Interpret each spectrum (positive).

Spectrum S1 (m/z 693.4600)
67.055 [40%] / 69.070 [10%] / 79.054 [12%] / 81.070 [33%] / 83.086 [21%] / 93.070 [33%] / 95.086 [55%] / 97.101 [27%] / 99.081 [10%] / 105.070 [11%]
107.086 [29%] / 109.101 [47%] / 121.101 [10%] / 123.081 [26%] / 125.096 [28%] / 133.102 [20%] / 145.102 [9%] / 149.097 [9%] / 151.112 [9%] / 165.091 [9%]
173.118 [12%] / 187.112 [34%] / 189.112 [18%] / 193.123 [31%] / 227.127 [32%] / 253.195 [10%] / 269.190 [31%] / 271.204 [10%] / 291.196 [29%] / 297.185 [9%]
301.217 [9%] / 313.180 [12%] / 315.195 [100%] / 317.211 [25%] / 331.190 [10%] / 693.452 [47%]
Low-mass fragments fit 173.118 C9H17O3+, 149.097 C10H13O+, 145.102 C11H13+, 133.102 C10H13+, 121.101 C9H13+, 109.101 C8H13+, 107.086 C8H11+, 105.070 C8H9+, 97.101 C7H13+, 95.086 C7H11+, 93.070 C7H9+, 83.086 C6H11+, 81.070 C6H9+, 79.054 C6H7+, 69.070 C5H9+, 67.055 C5H7+. Tentative formulas, best first: C39H65O10+ (100% of fragment height). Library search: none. Retention time: 5.5 min.

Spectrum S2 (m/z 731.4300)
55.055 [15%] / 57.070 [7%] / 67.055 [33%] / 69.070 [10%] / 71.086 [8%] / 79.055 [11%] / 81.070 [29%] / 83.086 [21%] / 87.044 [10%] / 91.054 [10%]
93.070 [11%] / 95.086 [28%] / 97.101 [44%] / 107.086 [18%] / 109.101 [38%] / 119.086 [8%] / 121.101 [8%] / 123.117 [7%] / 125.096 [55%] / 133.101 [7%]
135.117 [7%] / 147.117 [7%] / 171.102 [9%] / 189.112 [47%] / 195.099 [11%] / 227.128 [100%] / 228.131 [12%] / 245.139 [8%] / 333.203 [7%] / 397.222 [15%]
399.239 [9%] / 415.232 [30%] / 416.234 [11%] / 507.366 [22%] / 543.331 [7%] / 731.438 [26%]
Low-mass fragments fit 147.117 C11H15+, 135.117 C10H15+, 133.101 C10H13+, 123.117 C9H15+, 121.101 C9H13+, 119.086 C9H11+, 109.101 C8H13+, 107.086 C8H11+, 97.101 C7H13+, 95.086 C7H11+, 93.070 C7H9+, 91.054 C7H7+, 87.044 C4H7O2+, 83.086 C6H11+, 81.070 C6H9+, 79.055 C6H7+, 71.086 C5H11+, 69.070 C5H9+, 67.055 C5H7+, 57.070 C4H9+, 55.055 C4H7+. Formula: undetermined. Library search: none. Retention time: 5.5 min.

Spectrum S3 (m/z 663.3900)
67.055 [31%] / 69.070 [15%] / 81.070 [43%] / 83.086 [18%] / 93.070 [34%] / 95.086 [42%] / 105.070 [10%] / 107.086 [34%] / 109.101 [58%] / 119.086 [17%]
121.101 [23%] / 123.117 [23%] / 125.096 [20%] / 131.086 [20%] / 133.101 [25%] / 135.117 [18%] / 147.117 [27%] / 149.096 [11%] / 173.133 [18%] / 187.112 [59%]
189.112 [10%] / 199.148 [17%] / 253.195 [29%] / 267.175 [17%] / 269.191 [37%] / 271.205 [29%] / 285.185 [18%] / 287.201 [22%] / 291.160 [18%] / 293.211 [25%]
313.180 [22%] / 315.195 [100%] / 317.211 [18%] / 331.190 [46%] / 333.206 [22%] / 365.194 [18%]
Low-mass fragments fit 173.133 C13H17+, 147.117 C11H15+, 135.117 C10H15+, 133.101 C10H13+, 131.086 C10H11+, 123.117 C9H15+, 121.101 C9H13+, 119.086 C9H11+, 109.101 C8H13+, 107.086 C8H11+, 105.070 C8H9+, 95.086 C7H11+, 93.070 C7H9+, 83.086 C6H11+, 81.070 C6H9+, 69.070 C5H9+, 67.055 C5H7+. Tentative formulas, best first: C40H55O8+ (100% of fragment height). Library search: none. Retention time: 5.5 min.

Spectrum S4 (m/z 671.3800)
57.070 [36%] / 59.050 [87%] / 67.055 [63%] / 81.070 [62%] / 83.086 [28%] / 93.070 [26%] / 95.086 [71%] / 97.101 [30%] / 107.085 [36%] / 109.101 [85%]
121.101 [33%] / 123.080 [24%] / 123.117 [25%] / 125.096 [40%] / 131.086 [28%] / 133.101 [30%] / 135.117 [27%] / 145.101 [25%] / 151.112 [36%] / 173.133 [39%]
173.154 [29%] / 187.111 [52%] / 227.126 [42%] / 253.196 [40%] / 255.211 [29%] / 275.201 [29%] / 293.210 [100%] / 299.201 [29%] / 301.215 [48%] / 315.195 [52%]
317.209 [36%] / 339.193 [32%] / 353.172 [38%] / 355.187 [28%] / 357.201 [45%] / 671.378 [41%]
Low-mass fragments fit 173.133 C13H17+, 145.101 C11H13+, 135.117 C10H15+, 133.101 C10H13+, 131.086 C10H11+, 123.117 C9H15+, 121.101 C9H13+, 109.101 C8H13+, 107.085 C8H11+, 97.101 C7H13+, 95.086 C7H11+, 93.070 C7H9+, 83.086 C6H11+, 81.070 C6H9+, 67.055 C5H7+, 59.050 C3H7O+, 57.070 C4H9+. Formula: undetermined. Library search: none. Retention time: 5.5 min.

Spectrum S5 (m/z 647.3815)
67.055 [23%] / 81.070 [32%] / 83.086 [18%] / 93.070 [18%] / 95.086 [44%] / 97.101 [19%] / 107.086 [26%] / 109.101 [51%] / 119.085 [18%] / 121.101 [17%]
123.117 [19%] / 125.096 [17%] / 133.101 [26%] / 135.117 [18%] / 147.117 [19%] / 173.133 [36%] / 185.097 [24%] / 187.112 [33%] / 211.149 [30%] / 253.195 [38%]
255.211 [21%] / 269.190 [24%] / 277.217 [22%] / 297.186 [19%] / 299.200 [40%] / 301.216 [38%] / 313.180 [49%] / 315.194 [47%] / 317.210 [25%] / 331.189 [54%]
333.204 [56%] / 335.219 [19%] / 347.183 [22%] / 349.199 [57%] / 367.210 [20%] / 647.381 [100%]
Low-mass fragments fit 173.133 C13H17+, 147.117 C11H15+, 135.117 C10H15+, 133.101 C10H13+, 123.117 C9H15+, 121.101 C9H13+, 119.085 C9H11+, 109.101 C8H13+, 107.086 C8H11+, 97.101 C7H13+, 95.086 C7H11+, 93.070 C7H9+, 83.086 C6H11+, 81.070 C6H9+, 67.055 C5H7+. Formula: undetermined. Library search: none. Retention time: 5.6 min.

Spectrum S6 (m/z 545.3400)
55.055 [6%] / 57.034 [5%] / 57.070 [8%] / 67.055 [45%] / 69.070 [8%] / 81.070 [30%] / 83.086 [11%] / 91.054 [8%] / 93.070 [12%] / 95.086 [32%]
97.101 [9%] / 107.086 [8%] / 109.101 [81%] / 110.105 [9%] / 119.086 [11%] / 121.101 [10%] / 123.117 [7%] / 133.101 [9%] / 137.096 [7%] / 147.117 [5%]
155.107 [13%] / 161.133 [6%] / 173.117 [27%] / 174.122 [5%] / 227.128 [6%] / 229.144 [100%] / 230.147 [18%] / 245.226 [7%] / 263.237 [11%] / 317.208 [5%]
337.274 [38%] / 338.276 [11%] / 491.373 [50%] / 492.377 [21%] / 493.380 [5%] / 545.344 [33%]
Low-mass fragments fit 161.133 C12H17+, 133.101 C10H13+, 123.117 C9H15+, 121.101 C9H13+, 119.086 C9H11+, 109.101 C8H13+, 107.086 C8H11+, 97.101 C7H13+, 95.086 C7H11+, 93.070 C7H9+, 91.054 C7H7+, 83.086 C6H11+, 81.070 C6H9+, 69.070 C5H9+, 67.055 C5H7+, 57.070 C4H9+, 57.034 C3H5O+, 55.055 C4H7+. Formula: undetermined. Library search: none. Retention time: 5.5 min.

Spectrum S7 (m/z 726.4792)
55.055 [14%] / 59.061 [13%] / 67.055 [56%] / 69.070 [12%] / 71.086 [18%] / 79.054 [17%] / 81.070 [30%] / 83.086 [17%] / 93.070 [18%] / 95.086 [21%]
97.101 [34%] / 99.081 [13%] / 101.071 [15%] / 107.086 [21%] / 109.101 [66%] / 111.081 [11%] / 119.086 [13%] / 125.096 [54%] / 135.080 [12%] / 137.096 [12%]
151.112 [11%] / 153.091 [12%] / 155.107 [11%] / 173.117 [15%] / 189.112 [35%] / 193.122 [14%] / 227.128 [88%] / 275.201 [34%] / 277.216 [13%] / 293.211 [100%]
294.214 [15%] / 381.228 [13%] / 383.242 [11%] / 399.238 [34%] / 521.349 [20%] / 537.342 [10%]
Low-mass fragments fit 119.086 C9H11+, 109.101 C8H13+, 107.086 C8H11+, 101.071 C4H9N2O+, 97.101 C7H13+, 95.086 C7H11+, 93.070 C7H9+, 83.086 C6H11+, 81.070 C6H9+, 79.054 C6H7+, 71.086 C5H11+, 69.070 C5H9+, 67.055 C5H7+, 59.061 C2H7N2+, 55.055 C4H7+. Tentative formulas, best first: C39H68NO11+ (93% of fragment height). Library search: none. Retention time: 5.5 min.

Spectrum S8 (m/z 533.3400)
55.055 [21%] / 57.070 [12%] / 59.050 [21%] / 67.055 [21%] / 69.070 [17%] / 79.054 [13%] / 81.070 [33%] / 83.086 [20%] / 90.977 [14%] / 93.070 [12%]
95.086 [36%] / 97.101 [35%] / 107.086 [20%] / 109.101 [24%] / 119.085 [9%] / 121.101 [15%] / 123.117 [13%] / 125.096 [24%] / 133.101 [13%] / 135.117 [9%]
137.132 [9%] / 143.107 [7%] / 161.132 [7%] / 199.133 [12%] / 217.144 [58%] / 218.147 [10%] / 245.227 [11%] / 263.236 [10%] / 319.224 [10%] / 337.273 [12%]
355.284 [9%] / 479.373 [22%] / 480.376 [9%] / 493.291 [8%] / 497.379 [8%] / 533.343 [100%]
Tentative formulas, best first: C31H50O5P+ (91% of fragment height). Under C31H50O5P+: main product ions: 263.236 C18H31O+, 245.227 C18H29+, 161.132 C12H17+, 143.107 C8H15O2+, 137.132 C10H17+, 135.117 C10H15+, 133.101 C10H13+, 125.096 C8H13O+, 123.117 C9H15+, 121.101 C9H13+, 119.085 C9H11+, 109.101 C8H13+, 107.086 C8H11+, 97.101 C7H13+, 95.086 C7H11+, 93.070 C7H9+, 83.086 C6H11+, 81.070 C6H9+, 79.054 C6H7+, 69.070 C5H9+, 67.055 C5H7+, 59.050 C3H7O+, 57.070 C4H9+, 55.055 C4H7+. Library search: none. Retention time: 5.6 min.

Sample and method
Acquired on: Q Exactive
Study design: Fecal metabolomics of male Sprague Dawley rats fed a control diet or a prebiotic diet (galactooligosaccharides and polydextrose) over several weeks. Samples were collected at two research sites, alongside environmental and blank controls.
Run type: medium control
Material: bedding
Data set: ONR RatStudy
